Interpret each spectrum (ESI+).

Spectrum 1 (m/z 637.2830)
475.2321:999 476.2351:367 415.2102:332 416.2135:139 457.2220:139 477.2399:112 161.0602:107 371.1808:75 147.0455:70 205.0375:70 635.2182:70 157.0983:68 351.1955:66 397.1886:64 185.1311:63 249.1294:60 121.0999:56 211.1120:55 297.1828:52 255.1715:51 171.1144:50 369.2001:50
C32H45O13+; most likely C32H44O13 as [M+H]+. No structure assigned. A better scan would help confirm this. Estimated probability 0.88. Eluted at 258 s.
Fragment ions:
- 121.0999: C9H13+
- 161.0602: C10H9O2+
- 185.1311: C14H17+
- 211.1120: C15H15O+
- 249.1294: C18H17O+
- 297.1828: C20H25O2+
- 351.1955: C23H27O3+
- 397.1886: C20H29O8+
- 415.2102: C24H31O6+
- 457.2220: C26H33O7+
- 475.2321: C26H35O8+

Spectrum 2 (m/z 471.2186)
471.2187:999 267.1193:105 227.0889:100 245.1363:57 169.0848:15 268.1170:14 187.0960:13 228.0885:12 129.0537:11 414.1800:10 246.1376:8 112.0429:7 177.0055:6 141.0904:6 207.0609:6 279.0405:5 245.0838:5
Best ion formula, uncertain: C21H36NaO10+. Estimated probability 0.68. Eluted at 252 s.
Fragment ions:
- 129.0537: C6H9O3+
- 141.0904: C8H13O2+
- 187.0960: C9H15O4+
- 207.0609: C9H12NaO4+
- 227.0889: C9H16NaO5+
- 267.1193: C12H20NaO5+
- 471.2187: C21H36NaO10+ (precursor)
Possible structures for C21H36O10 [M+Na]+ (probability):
- CC(O)COC(=O)CCCCC(=O)OCC(C)OC(=O)CCCCC(=O)OCC(C)O (in silico), p=8%
- CC(COC(=O)CCCCC(=O)OCCCO)OC(=O)CCCCC(=O)OCCCO (in silico), p=4%
- not listed, p=88%

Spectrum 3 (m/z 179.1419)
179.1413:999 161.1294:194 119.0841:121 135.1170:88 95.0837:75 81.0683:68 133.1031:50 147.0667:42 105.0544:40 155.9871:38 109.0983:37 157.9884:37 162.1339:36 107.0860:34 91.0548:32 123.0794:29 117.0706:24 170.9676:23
The ion is C12H19O+. A better scan would help confirm this. Eluted at 261 s.

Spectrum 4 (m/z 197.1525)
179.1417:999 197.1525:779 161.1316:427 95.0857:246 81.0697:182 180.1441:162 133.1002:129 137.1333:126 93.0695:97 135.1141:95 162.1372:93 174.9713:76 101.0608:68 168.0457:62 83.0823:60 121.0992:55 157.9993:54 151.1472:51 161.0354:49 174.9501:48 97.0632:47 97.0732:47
C12H21O2+; most likely C12H20O2 as [M+H]+. No structure assigned. Estimated probability 0.79. Eluted at 260 s.
Fragment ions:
- 81.0697: C6H9+
- 93.0695: C7H9+
- 95.0857: C7H11+
- 97.0632: C6H9O+
- 101.0608: C5H9O2+ (loss of C7H12)
- 133.1002: C10H13+ (loss of C2H8O2)
- 137.1333: C10H17+ (loss of C2H4O2)
- 151.1472: C11H19+ (loss of CH2O2)
- 161.1316: C12H17+ (loss of 2 H2O)
- 179.1417: C12H19O+ (loss of H2O)
- 197.1525: C12H21O2+ (precursor)
Possible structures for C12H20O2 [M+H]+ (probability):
- 6-Dodecen-4-olide, CCCCCC=CCC1CCC(=O)O1, p=11%
- CC1(C)CCC(C)(C)C2OC(=O)CC21, p=4%
- 8-propyl-1-oxaspiro[4.5]decan-2-one, CCCC1CCC2(CCC(=O)O2)CC1, p=4%
- 2-butyl-3,6,7,8-tetrahydro-2H-oxonin-9-one, CCCCC1CC=CCCCC(=O)O1, p=3%
- not listed, p=78%

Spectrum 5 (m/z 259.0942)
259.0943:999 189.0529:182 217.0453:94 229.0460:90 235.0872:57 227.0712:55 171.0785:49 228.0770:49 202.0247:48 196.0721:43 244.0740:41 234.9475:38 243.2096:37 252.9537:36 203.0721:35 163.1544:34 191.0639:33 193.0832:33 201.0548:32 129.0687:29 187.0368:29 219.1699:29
The ion is C15H15O4+. A better scan would help confirm this. Eluted at 256 s.

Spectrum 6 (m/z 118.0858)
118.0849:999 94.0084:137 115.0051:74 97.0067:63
Best ion formula, uncertain: C5H12NO2+. Eluted at 250 s.

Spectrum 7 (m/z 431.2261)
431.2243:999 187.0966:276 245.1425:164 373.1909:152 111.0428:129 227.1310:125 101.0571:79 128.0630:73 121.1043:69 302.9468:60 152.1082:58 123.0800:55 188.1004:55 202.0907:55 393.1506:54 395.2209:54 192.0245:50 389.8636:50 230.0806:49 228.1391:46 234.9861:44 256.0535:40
Best ion formula, uncertain: C21H35O9+. A better scan would help confirm this. Eluted at 256 s.

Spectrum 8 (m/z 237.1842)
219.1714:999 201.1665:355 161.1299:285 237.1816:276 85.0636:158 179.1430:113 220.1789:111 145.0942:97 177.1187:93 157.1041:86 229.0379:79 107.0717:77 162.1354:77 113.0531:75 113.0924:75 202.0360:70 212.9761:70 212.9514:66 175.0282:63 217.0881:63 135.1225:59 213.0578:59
Best ion formula, uncertain: C15H25O2+. Eluted at 264 s.

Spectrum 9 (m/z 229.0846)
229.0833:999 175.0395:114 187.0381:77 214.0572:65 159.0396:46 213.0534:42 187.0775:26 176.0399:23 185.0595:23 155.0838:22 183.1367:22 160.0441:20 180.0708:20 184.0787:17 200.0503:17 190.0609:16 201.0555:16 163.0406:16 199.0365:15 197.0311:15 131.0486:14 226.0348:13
Precursor loses C3H6 to 187.0381, C2H2O3 to 155.0838. Eluted at 247 s.

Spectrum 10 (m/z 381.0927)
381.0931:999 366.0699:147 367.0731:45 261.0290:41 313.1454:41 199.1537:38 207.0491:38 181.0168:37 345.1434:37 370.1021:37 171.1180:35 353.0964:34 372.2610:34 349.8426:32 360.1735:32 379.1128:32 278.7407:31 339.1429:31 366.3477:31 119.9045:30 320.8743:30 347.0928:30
Best ion formula, uncertain: C19H18NaO7+. A better scan would help confirm this. Eluted at 243 s.

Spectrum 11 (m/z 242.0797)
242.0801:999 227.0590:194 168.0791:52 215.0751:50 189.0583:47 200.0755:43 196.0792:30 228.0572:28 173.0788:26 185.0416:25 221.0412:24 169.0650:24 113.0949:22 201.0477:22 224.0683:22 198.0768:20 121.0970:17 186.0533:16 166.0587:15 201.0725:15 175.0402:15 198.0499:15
The ion is C14H12NO3+. A better scan would help confirm this. Estimated probability 0.96. Eluted at 255 s.
Fragment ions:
- 168.0791: C12H10N+ (loss of C2H2O3)
- 169.0650: C12H9O+ (loss of C2H3NO2)
- 175.0402: C10H7O3+ (loss of C4H5N)
- 186.0533: C11H8NO2+ (loss of C3H4O)
- 224.0683: C14H10NO2+ (loss of H2O)
- 242.0801: C14H12NO3+ (precursor)

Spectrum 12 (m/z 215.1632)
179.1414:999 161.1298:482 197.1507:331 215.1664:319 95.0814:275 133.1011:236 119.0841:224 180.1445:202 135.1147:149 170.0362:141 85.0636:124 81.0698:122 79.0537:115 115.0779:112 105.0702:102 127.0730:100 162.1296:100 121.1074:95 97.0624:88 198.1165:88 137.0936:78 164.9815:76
Best ion formula, uncertain: C12H23O3+. Estimated probability 0.83. Eluted at 261 s.
Fragment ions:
- 79.0537: C6H7+
- 81.0698: C6H9+
- 85.0636: C5H9O+
- 105.0702: C8H9+
- 119.0841: C9H11+ (loss of C3H12O3)
- 133.1011: C10H13+ (loss of C2H10O3)
- 179.1414: C12H19O+ (loss of 2 H2O)
- 215.1664: C12H23O3+ (precursor)

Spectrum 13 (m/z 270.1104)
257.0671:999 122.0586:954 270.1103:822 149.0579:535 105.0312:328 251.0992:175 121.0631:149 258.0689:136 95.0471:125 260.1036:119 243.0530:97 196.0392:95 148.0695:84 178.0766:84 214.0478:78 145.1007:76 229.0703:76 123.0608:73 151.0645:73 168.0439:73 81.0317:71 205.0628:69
Best ion formula, uncertain: C16H16NO3+. A better scan would help confirm this. Much of the strong signal is not assigned to this ion. Eluted at 262 s.

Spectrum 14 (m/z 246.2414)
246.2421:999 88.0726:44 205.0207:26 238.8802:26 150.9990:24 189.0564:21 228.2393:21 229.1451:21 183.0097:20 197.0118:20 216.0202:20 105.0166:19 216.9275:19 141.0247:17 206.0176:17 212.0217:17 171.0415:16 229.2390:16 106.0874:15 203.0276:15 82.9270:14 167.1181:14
Best ion formula, uncertain: C14H32NO2+. A better scan would help confirm this. Eluted at 252 s.

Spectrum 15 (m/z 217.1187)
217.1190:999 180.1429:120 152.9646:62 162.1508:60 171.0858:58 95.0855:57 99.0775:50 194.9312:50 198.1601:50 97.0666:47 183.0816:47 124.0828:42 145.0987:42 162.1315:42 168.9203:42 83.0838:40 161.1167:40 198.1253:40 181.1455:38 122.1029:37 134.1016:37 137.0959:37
Best ion formula, uncertain: C12H18NaO2+. This ion alone may not settle the call. Eluted at 260 s.

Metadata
Organism or sample type: Citrus sinensis
MS platform: maXis 4G
Preparation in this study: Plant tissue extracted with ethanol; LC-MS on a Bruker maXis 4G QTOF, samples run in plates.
This injection: genotype: rootstock: Cleopatra Mandarin; hlb disease rating: 3; material: Budwood; strain: Temple
Data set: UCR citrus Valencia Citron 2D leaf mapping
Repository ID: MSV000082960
